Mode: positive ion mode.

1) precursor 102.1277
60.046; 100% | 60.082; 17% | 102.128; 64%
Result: Ion formula probably C6H16N+. Retention time: 190 s.

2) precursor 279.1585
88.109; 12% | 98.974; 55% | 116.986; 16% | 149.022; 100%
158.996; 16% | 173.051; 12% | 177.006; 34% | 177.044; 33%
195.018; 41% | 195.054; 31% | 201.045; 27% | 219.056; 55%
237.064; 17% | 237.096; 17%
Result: Ion formula C16H23O4+; adduct and structure open. Some main peaks are unassigned, so the spectrum may be mixed. Retention time: 226 s.

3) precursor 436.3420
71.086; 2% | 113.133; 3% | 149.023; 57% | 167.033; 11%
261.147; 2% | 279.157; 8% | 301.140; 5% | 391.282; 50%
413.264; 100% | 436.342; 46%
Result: C26H46NO4+; most likely C26H42O4 as [M+NH4]+. No structure assigned. Class: Benzene and substituted derivatives. A better scan would help confirm this. (p = 0.87). Retention time: 226 s.
Peaks: 149.023 = C8H5O3+; 167.033 = C8H7O4+; 279.157 = C16H23O4+; 391.282 = C24H39O4+; 436.342 = C26H46NO4+ (precursor)

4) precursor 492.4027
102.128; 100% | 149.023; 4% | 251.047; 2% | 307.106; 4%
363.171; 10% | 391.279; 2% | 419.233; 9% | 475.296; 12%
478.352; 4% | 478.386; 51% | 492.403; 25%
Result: Ion formula probably C30H54NO4+. (p = 0.50). Retention time: 250 s.
Peaks: 102.128 = C6H16N+; 478.386 = C29H52NO4+; 492.403 = C30H54NO4+ (precursor)

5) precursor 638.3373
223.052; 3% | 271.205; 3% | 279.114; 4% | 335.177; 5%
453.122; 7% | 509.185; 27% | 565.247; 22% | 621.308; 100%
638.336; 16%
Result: Ion formula probably C33H54NO7P2+. (p = 0.59). Retention time: 294 s.
Possible structures for C33H50O7P2 [M+NH4]+ (probability): CC(C)(C)c1ccc(OP2OCC3(CO2)COP(=O)(Oc2ccc(C(C)(C)C)cc2C(C)(C)C)OC3)c(C(C)(C)C)c1: 39%; something else: 61%
Peaks: 335.177 = C19H28O3P+; 453.122 = C21H27O7P2+; 509.185 = C25H35O7P2+; 565.247 = C29H43O7P2+; 621.308 = C33H51O7P2+; 638.336 = C33H54NO7P2+ (precursor)

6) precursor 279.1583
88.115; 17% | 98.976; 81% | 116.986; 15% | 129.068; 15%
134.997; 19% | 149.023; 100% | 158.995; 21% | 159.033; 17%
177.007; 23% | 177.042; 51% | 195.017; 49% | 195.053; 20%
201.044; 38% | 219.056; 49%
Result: Ion formula C16H23O4+; adduct and structure open. May be an in-source fragment. Some main peaks are unassigned, so the spectrum may be mixed. Retention time: 298 s.

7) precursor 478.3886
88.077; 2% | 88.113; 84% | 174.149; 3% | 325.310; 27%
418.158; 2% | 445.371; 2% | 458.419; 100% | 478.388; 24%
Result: Ion formula C29H52NO4+; adduct and structure open. A better scan would help confirm this. (p = 0.95). Retention time: 299 s.
Peaks: 88.113 = C5H14N+; 325.310 = C21H41O2+; 478.388 = C29H52NO4+ (precursor)

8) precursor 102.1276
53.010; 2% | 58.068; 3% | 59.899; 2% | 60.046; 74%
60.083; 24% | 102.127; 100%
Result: Ion formula probably C6H16N+. Retention time: 310 s.

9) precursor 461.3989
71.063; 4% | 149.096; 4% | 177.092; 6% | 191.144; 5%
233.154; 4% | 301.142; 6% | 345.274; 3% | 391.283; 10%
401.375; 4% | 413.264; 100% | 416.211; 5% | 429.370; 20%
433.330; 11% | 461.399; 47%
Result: Ion formula probably C30H53O3+. A better scan would help confirm this. Some main peaks are unassigned, so the spectrum may be mixed. Retention time: 311 s.

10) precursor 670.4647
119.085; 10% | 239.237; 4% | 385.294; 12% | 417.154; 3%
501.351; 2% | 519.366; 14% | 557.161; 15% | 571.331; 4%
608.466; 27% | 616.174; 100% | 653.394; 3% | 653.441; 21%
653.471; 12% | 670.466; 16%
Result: Ion formula probably C40H64NO7+. A better scan would help confirm this. Some main peaks are unassigned, so the spectrum may be mixed. Retention time: 312 s.

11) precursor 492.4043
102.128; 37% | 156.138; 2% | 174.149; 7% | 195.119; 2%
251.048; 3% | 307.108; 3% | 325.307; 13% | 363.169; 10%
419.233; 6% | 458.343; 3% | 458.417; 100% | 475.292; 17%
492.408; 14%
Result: Precursor loses H2S to 458.417. Small ions: 102.128 C6H16N+. Retention time: 318 s.

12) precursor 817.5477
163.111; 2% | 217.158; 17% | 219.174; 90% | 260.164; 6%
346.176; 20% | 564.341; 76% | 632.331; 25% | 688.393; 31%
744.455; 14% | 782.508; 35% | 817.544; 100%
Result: C48H73N4O7+; most likely C48H69N3O7 as [M+NH4]+. No structure assigned. Class: Benzene and substituted derivatives. (p = 0.74). Retention time: 319 s.
Possible structures for C48H69N3O7 [M+NH4]+ (probability): CC(C)(C)c1cc(Cn2c(=O)n(Cc3cc(C(C)(C)C)c(O)c(C(C)(C)C)c3)c(=O)n(C(O)c3cc(C(C)(C)C)c(O)c(C(C)(C)C)c3)c2=O)cc(C(C)(C)C)c1O (in silico): 12%; CC(C)(C)c1cc(Cn2c(=O)n(Cc3cc(C(C)(C)C)c(O)c(C(C)(C)C)c3)c(=O)n(Cc3cc(C(C)(C)C)c(O)c(C(C)(C)CO)c3)c2=O)cc(C(C)(C)C)c1O (in silico): 4%; something else: 84%
Peaks: 217.158 = C15H21O+; 219.174 = C15H23O+; 260.164 = C16H22NO2+; 346.176 = C18H24N3O4+; 564.341 = C33H46N3O5+; 632.331 = C36H46N3O7+; 688.393 = C40H54N3O7+; 744.455 = C44H62N3O7+; 782.508 = C48H68N3O6+; 817.544 = C48H73N4O7+ (precursor)

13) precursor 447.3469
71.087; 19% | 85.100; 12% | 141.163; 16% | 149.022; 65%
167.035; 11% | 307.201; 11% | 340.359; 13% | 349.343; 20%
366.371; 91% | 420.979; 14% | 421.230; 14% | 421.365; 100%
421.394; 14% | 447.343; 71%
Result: Small ions: 141.163 C10H21+, 85.100 C6H13+. Retention time: 324 s.

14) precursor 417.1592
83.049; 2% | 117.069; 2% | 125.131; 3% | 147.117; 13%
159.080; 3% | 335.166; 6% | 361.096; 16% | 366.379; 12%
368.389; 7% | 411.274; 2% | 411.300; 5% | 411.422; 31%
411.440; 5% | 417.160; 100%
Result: Precursor loses C4H8 to 361.096. Small ions: 147.117 C11H15+, 117.069 C9H9+. Retention time: 326 s.

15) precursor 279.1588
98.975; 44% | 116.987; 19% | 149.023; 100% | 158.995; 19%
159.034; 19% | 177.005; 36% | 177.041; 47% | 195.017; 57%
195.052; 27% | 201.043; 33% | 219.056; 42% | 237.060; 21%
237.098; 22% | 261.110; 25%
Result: C16H23O4+; most likely C16H22O4 as [M+H]+. No structure assigned. Some main peaks are unassigned, so the spectrum may be mixed. Retention time: 334 s.

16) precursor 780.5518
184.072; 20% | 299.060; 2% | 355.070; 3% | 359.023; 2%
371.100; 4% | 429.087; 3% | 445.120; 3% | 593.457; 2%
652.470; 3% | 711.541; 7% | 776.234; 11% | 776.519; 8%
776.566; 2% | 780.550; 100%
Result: C44H79NO8P+; most likely C44H78NO8P as [M+H]+. No structure assigned. Retention time: 335 s.

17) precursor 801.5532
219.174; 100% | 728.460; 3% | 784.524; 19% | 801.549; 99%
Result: Tentatively Irganox 3114, CC(C)(C)c1cc(Cn2c(=O)n(Cc3cc(C(C)(C)C)c(O)c(C(C)(C)C)c3)c(=O)n(Cc3cc(C(C)(C)C)c(O)c(C(C)(C)C)c3)c2=O)cc(C(C)(C)C)c1O (C48H69N3O6, [M+NH4]+). Class: Benzene and substituted derivatives. (p = 0.65). Retention time: 337 s.
Possible structures for C48H69N3O6 [M+NH4]+ (probability): Irganox 3114, CC(C)(C)c1cc(Cn2c(=O)n(Cc3cc(C(C)(C)C)c(O)c(C(C)(C)C)c3)c(=O)n(Cc3cc(C(C)(C)C)c(O)c(C(C)(C)C)c3)c2=O)cc(C(C)(C)C)c1O: 65%; something else: 35%
Peaks: 219.174 = C15H23O+; 784.524 = C48H70N3O6+; 801.549 = C48H73N4O6+ (precursor)

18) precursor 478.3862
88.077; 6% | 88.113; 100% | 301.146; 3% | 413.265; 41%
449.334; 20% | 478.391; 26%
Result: Ion formula probably C29H52NO4+. A better scan would help confirm this. Retention time: 454 s.

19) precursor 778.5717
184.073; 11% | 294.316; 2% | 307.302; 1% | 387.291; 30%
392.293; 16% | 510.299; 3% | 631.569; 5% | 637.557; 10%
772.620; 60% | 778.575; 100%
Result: Ion formula probably C45H81NO7P+. Class: Glycerophospholipids. (p = 0.70). Retention time: 455 s.
Peaks: 184.073 = C5H15NO4P+; 387.291 = C25H39O3+; 510.299 = C27H45NO6P+; 637.557 = C43H73O3+; 778.575 = C45H81NO7P+ (precursor)

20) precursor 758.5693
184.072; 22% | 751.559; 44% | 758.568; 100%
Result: Ion formula C42H81NO8P+; adduct and structure open. Retention time: 462 s.

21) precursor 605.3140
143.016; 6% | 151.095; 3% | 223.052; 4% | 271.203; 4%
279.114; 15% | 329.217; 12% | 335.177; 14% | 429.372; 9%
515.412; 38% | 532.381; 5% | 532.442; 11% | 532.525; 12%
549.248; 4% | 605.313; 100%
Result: Ion formula probably C33H51O6P2+. Retention time: 464 s.

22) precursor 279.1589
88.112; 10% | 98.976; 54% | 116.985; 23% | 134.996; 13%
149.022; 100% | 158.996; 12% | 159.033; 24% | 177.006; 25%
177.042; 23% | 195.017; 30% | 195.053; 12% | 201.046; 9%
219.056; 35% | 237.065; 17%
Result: Ion formula C16H23O4+; adduct and structure open. May be an in-source fragment. Some main peaks are unassigned, so the spectrum may be mixed. Retention time: 466 s.

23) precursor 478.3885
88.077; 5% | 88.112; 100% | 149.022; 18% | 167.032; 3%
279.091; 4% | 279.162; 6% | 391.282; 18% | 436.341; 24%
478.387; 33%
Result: Ion formula probably C29H52NO4+. (p = 0.83). Retention time: 467 s.
Peaks: 88.112 = C5H14N+; 149.022 = C8H5O3+; 391.282 = C24H39O4+; 436.341 = C26H46NO4+; 478.387 = C29H52NO4+ (precursor)

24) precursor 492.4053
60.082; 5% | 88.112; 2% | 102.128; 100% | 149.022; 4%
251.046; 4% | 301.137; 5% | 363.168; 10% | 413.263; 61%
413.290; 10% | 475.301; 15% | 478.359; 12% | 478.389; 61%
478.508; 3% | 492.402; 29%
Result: Ion formula probably C30H54NO4+. A better scan would help confirm this. (p = 0.89). Retention time: 485 s.
Peaks: 102.128 = C6H16N+; 478.389 = C29H52NO4+; 492.402 = C30H54NO4+ (precursor)

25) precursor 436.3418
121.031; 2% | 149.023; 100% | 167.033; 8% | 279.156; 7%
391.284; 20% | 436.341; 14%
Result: C26H46NO4+; most likely C26H42O4 as [M+NH4]+. No structure assigned. Class: Benzene and substituted derivatives. A better scan would help confirm this. (p = 0.88). Retention time: 492 s.
Peaks: 149.023 = C8H5O3+; 167.033 = C8H7O4+; 391.284 = C24H39O4+; 436.341 = C26H46NO4+ (precursor)

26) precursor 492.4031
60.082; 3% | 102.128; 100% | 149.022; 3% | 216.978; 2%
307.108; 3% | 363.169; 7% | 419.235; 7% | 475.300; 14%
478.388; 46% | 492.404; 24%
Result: Ion formula probably C30H54NO4+. (p = 0.50). Retention time: 503 s.
Peaks: 102.128 = C6H16N+; 478.388 = C29H52NO4+; 492.404 = C30H54NO4+ (precursor)

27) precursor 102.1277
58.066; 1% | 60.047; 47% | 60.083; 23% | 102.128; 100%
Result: Ion formula probably C6H16N+. Retention time: 574 s.

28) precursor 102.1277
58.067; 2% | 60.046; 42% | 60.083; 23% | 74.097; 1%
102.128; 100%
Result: Ion formula probably C6H16N+. Retention time: 673 s.

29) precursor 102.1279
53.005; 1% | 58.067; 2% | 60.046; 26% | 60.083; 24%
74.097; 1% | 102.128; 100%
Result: Ion formula probably C6H16N+. May be an in-source fragment. Retention time: 684 s.

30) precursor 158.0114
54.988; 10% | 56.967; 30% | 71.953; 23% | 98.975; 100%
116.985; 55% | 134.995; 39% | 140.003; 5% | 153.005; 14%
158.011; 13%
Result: Likely inorganic or metal-containing ion. (p = 0.80). Retention time: 1078 s.

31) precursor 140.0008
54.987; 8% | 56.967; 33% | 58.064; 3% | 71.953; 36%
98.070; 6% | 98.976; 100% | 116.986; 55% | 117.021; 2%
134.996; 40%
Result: Likely inorganic or metal-containing ion. (p = 0.80). Retention time: 1091 s.

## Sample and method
Species: Mus musculus
Study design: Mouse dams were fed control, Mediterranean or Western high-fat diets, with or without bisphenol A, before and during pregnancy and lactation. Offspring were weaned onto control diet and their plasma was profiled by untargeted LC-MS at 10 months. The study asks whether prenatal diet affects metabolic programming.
Treatment: maternal control diet, no BPA
Material: plasma
Time: 10 months
Project: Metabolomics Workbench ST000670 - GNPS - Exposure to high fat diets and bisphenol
Tags: Metabolomics Workbench, ST000670, MS analysis
Repository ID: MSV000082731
